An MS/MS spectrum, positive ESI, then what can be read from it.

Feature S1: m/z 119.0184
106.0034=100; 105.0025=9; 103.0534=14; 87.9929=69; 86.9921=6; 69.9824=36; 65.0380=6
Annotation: Likely magnesium adduct ion: MgC2H7O4+. A better scan would help confirm this. (p = 0.95). Retention 0.9 min.

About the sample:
Sample origin: Homo sapiens
Instrument: Orbitrap Fusion Lumos
Method: C18 HSS T3, positive mode
Extract: cold ethanol protein precipitation
Material: plasma (NIST RM 8231 suite)
Group: suite 3 material C
Dataset: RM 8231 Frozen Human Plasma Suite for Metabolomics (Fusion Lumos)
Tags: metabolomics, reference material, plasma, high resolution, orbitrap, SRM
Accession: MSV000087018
